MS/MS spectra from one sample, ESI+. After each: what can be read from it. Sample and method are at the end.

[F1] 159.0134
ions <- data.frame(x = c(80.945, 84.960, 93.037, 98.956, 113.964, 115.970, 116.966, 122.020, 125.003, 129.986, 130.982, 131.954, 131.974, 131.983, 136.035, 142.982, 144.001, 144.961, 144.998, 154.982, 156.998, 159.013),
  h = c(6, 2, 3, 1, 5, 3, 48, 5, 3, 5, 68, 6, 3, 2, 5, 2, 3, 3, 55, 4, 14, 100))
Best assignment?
Reads as inorganic or metal-containing ion. (p = 0.80). Retention 5.0 min.

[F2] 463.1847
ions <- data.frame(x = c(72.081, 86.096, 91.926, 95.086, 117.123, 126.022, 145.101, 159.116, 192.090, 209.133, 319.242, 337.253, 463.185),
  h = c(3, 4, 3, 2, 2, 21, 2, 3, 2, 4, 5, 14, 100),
  label = c("C4H10N+", "C5H12N+", NA, "C7H11+", NA, NA, "C11H13+", "C12H15+", "C10H12N2O2+•", "C16H17+", NA, NA, "C24H28N2NaO6+ precursor"))
What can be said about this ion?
Likely Diferuloyl putrescine, COc1cc(C=CC(=O)NCCCCNC(=O)C=Cc2ccc(O)c(OC)c2)ccc1O (C24H28N2O6, [M+Na]+). Likely class: Cinnamic acids and derivatives. This ion alone may not settle the call. (p = 0.89). Retention 5.3 min.

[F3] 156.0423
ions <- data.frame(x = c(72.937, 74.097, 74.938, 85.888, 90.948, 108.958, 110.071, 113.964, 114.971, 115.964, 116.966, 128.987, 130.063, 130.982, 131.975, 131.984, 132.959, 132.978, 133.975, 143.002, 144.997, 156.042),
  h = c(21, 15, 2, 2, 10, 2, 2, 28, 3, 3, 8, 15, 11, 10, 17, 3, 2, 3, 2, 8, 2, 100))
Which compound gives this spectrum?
No formula scored well. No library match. Retention 5.1 min.

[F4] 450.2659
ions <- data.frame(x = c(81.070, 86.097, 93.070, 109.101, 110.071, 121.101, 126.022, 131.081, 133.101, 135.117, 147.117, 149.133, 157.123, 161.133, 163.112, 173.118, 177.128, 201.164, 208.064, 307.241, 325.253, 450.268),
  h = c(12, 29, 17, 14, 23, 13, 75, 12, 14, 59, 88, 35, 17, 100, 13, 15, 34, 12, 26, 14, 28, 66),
  label = c("C6H9+", "C5H12N+", "C7H9+", "C8H13+", NA, "C9H13+", "C2H8NO3S+", NA, "C10H13+", "C10H15+", "C11H15+", "C11H17+", "C9H17O2+", "C12H17+", "C11H15O+", "C9H17O3+", "C12H17O+", "C15H21+", "C7H14NO4S+", NA, "C23H33O+", "C25H40NO4S+ precursor"))
Identity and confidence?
[M+H-2H2O]+ of C25H43NO6S; a weak lead is CC(CC(=O)NCCS(=O)(=O)O)C1CCC2C3C(O)CC4CC(O)CCC4(C)C3CCC12C or something close to it. Likely class: Steroids and steroid derivatives. (p = 0.67). Retention 5.5 min.

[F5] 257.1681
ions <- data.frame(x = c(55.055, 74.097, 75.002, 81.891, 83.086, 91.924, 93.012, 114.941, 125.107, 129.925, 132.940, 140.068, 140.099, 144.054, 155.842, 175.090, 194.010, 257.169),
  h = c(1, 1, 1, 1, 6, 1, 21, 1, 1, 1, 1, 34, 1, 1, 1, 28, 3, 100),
  label = c(NA, NA, NA, NA, "C6H11+", NA, NA, NA, NA, NA, NA, NA, NA, NA, NA, "C7H15N2OS+", NA, "C13H25N2OS+ precursor"))
What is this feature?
Likely formula C13H24N2OS ([M+H]+, ion C13H25N2OS+). (p = 0.77). Retention 4.9 min.
Candidates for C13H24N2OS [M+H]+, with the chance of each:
  ON(C(=S)NC1CCCCC1)C1CCCCC1 9%
  OSC(=NC1CCCCC1)NC1CCCCC1 (in silico) 3%
  none of these 88%

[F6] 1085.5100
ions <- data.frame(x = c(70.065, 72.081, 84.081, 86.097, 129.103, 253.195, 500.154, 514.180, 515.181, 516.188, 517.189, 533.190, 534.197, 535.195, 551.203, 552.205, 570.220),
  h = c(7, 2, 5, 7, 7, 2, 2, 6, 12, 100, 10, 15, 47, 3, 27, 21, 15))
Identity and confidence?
Fragments with one fitting formula: 129.103 C6H13N2O+, 86.097 C5H12N+, 84.081 C5H10N+, 70.065 C4H8N+. No formula scored well. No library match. Retention 5.8 min.

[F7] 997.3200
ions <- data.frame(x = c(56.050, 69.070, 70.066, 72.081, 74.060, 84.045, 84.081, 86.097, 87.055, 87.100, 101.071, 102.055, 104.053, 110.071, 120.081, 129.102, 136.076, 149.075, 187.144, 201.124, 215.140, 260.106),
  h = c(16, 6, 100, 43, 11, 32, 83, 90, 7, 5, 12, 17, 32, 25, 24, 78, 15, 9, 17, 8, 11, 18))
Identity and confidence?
Fragments with one fitting formula: 136.076 C8H10NO+, 129.102 C6H13N2O+, 120.081 C8H10N+, 110.071 C5H8N3+, 102.055 C4H8NO2+, 101.071 C4H9N2O+, 87.055 C3H7N2O+, 86.097 C5H12N+, 84.081 C5H10N+, 84.045 C4H6NO+, 74.060 C3H8NO+, 72.081 C4H10N+, 70.066 C4H8N+, 69.070 C5H9+, 56.050 C3H6N+. Possible markers: 136.076 (tyrosine immonium), 120.081 (phenylalanine immonium), 110.071 (histidine immonium). No formula scored well. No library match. Retention 5.5 min.

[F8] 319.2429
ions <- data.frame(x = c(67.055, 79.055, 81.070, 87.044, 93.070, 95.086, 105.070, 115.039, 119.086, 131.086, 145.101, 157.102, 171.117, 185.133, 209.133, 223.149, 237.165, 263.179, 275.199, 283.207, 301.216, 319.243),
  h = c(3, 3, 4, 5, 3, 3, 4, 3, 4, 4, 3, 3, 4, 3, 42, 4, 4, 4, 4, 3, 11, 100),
  label = c("C5H7+", "C6H7+", "C6H9+", NA, "C7H9+", "C7H11+", "C8H9+", NA, "C9H11+", "C10H11+", "C11H13+", "C12H13+", "C13H15+", "C14H17+", "C16H17+", "C17H19+", NA, "C20H23+", NA, NA, NA, "C24H31+ precursor"))
What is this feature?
Tentative composition C24H31+. This spectrum alone may not be enough to confirm it. (p = 0.66). Retention 5.7 min.

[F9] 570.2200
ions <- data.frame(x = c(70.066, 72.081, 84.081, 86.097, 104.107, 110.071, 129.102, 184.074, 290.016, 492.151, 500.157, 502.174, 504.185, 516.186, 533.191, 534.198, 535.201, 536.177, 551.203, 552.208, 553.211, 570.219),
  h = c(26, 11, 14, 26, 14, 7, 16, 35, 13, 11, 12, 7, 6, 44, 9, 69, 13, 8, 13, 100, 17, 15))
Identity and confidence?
Fragments with one fitting formula: 129.102 C6H13N2O+, 110.071 C5H8N3+, 104.107 C5H14NO+, 86.097 C5H12N+, 84.081 C5H10N+, 72.081 C4H10N+, 70.066 C4H8N+. Possible markers: 70.066 (proline immonium). Tentative formulas, best first: C27H32N5O9+, score 0.29. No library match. Retention 5.5 min.

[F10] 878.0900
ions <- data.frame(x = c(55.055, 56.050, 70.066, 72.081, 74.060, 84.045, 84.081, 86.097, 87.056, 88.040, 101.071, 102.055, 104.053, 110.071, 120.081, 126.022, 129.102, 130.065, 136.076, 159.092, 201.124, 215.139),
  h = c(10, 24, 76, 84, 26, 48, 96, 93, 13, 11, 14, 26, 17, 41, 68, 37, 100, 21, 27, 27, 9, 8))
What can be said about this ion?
Fragments with one fitting formula: 159.092 C10H11N2+, 136.076 C8H10NO+, 130.065 C9H8N+, 129.102 C6H13N2O+, 120.081 C8H10N+, 110.071 C5H8N3+, 102.055 C4H8NO2+, 101.071 C4H9N2O+, 88.040 C3H6NO2+, 87.056 C3H7N2O+, 86.097 C5H12N+, 84.081 C5H10N+, 84.045 C4H6NO+, 74.060 C3H8NO+, 72.081 C4H10N+, 70.066 C4H8N+, 56.050 C3H6N+, 55.055 C4H7+. Possible markers: 159.092 (tryptophan immonium), 136.076 (tyrosine immonium), 130.065 (indole methylene). No formula scored well. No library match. Retention 5.5 min.

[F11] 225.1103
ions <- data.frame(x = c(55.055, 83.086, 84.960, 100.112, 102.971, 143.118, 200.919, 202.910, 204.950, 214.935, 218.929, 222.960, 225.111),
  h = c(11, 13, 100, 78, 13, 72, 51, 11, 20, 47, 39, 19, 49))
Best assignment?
Fragments with one fitting formula: 143.118 C7H15N2O+, 83.086 C6H11+, 55.055 C4H7+. No formula scored well. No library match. Retention 5.2 min.

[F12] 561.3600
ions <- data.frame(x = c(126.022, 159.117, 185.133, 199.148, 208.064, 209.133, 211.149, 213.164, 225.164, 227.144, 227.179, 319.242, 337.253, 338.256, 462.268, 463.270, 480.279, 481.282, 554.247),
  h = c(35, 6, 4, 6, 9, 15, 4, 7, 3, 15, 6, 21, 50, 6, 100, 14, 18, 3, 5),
  label = c("C2H8NO3S+", "C12H15+", NA, "C15H19+", NA, NA, NA, "C16H21+", NA, "C16H19O+", NA, "C16H35N2O2S+", "C16H37N2O3S+", NA, "C26H40NO4S+", NA, "C26H42NO5S+", NA, NA))
Annotation?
Likely formula C28H49NO7S ([M+NH4]+, ion C28H53N2O7S+). (p = 0.75). Retention 5.8 min.

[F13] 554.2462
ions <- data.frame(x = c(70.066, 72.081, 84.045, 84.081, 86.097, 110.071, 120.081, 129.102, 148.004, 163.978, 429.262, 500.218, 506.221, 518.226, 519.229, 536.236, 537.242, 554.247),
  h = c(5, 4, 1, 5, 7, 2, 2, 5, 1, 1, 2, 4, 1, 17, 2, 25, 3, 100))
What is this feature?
Mass differences fit H2O to 536.236, 2 H2O to 518.226. Fragments with one fitting formula: 129.102 C6H13N2O+, 120.081 C8H10N+, 110.071 C5H8N3+, 86.097 C5H12N+, 84.081 C5H10N+, 84.045 C4H6NO+, 72.081 C4H10N+, 70.066 C4H8N+. Possible markers: 86.097 (leucine or isoleucine immonium), 84.081 (lysine or pipecolate immonium), 70.066 (proline immonium). No formula scored well. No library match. Retention 5.5 min.

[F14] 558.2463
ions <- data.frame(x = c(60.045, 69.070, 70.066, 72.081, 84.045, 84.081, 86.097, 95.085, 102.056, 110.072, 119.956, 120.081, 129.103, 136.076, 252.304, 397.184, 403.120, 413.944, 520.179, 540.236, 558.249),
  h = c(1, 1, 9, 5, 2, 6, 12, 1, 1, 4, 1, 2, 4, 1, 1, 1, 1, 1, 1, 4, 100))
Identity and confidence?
Mass differences fit H2O to 540.236. Tentative formulas, best first: C26H33FN7O6+, score 0.82; C29H40N3O4S2+, score 0.11. The first would be C26H32FN7O6 as [M+H]+. Assuming C26H33FN7O6+: fragment formulas: 540.236 C26H31FN7O5+, 136.076 C8H10NO+, 129.103 C6H13N2O+, 120.081 C8H10N+, 110.072 C5H8N3+, 102.056 C4H8NO2+, 95.085 C7H11+, 86.097 C5H12N+, 84.081 C5H10N+, 84.045 C4H6NO+, 72.081 C4H10N+, 70.066 C4H8N+, 69.070 C5H9+, 60.045 C2H6NO+. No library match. Retention 5.7 min.

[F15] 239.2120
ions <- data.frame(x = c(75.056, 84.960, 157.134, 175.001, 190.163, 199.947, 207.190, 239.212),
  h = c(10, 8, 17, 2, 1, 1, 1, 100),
  label = c("C2H7N2O+", NA, "C8H17N2O+", NA, NA, NA, NA, "C14H27N2O+ precursor"))
What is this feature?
Likely formula C14H26N2O ([M+H]+, ion C14H27N2O+). Likely class: Carboxylic acids and derivatives. (p = 0.75). Retention 5.3 min.

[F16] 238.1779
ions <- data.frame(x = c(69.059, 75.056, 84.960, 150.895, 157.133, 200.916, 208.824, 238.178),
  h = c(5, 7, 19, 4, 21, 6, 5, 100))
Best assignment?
Fragments with one fitting formula: 75.056 C2H7N2O+. No formula scored well. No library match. Retention 5.4 min.

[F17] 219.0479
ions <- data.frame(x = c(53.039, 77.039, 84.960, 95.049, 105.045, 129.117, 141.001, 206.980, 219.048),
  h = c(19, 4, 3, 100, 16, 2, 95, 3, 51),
  label = c("C4H5+", NA, NA, "C6H7O+", NA, NA, "C6H5O2S+ (*S(=O)(=O)c1ccccc1)", NA, "C12H11O2S+ precursor"))
What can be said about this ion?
Likely Diphenylsulfone, O=S(=O)(c1ccccc1)c1ccccc1 (C12H10O2S, [M+H]+). Likely class: Benzene and substituted derivatives. (p = 0.90). Retention 5.2 min.
Candidates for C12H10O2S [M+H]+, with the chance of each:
  Diphenylsulfone, O=S(=O)(c1ccccc1)c1ccccc1 90%
  none of these 10%

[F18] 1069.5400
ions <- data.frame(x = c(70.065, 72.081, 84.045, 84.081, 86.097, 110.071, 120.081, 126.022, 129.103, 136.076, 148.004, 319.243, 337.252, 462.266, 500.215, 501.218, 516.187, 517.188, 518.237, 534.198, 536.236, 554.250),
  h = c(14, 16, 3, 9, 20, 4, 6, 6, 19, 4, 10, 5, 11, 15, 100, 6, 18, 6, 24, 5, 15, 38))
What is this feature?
Fragments with one fitting formula: 129.103 C6H13N2O+, 120.081 C8H10N+, 86.097 C5H12N+, 84.081 C5H10N+, 72.081 C4H10N+, 70.065 C4H8N+. Possible markers: 86.097 (leucine or isoleucine immonium). No formula scored well. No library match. Retention 5.7 min.

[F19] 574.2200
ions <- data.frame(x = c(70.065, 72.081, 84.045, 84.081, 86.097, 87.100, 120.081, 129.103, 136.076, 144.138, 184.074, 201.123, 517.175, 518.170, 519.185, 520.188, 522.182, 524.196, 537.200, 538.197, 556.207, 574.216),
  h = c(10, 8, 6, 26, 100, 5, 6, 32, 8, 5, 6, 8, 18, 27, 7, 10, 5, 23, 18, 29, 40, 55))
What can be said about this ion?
Fragments with one fitting formula: 136.076 C8H10NO+, 129.103 C6H13N2O+, 120.081 C8H10N+, 86.097 C5H12N+, 84.081 C5H10N+, 84.045 C4H6NO+, 72.081 C4H10N+, 70.065 C4H8N+. Possible markers: 84.081 (lysine or pipecolate immonium). No formula scored well. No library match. Retention 5.7 min.

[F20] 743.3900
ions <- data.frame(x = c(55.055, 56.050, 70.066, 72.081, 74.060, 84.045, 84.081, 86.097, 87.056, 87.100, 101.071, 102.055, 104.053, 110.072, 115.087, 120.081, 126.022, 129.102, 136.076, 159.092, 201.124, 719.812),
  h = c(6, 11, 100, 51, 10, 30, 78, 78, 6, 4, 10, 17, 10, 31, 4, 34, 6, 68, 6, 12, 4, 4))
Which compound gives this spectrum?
Fragments with one fitting formula: 159.092 C10H11N2+, 136.076 C8H10NO+, 129.102 C6H13N2O+, 120.081 C8H10N+, 110.072 C5H8N3+, 102.055 C4H8NO2+, 101.071 C4H9N2O+, 87.056 C3H7N2O+, 86.097 C5H12N+, 84.081 C5H10N+, 84.045 C4H6NO+, 74.060 C3H8NO+, 72.081 C4H10N+, 70.066 C4H8N+, 56.050 C3H6N+, 55.055 C4H7+. Possible markers: 120.081 (phenylalanine immonium), 110.072 (histidine immonium), 86.097 (leucine or isoleucine immonium). No formula scored well. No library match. Retention 5.5 min.

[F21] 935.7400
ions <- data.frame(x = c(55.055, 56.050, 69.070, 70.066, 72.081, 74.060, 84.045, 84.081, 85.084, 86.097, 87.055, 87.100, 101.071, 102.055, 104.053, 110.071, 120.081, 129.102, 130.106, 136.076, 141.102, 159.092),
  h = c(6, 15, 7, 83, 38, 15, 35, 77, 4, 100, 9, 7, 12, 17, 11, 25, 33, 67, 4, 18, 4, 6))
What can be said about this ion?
Fragments with one fitting formula: 159.092 C10H11N2+, 136.076 C8H10NO+, 129.102 C6H13N2O+, 120.081 C8H10N+, 110.071 C5H8N3+, 102.055 C4H8NO2+, 101.071 C4H9N2O+, 87.055 C3H7N2O+, 86.097 C5H12N+, 84.081 C5H10N+, 84.045 C4H6NO+, 74.060 C3H8NO+, 72.081 C4H10N+, 70.066 C4H8N+, 69.070 C5H9+, 56.050 C3H6N+, 55.055 C4H7+. Possible markers: 136.076 (tyrosine immonium), 120.081 (phenylalanine immonium), 110.071 (histidine immonium). No formula scored well. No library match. Retention 5.6 min.

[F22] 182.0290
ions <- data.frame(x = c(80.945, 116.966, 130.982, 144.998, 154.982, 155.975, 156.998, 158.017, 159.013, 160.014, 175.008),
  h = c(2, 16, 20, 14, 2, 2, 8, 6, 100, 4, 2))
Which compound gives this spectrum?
Reads as inorganic or metal-containing ion. A better scan would help confirm this. (p = 0.75). Retention 5.4 min.

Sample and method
Source: Mus musculus
MS platform: Q Exactive
Study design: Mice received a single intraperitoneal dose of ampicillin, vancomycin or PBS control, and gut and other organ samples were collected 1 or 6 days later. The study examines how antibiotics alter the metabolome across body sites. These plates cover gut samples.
Sample: extract: methanol-water (1:1); method: reverse phase C18, positive ESI, Q Exactive; material: duodenum
Data set: ABX 3D Mouse Plates 1-16
Tags: 3DMouse
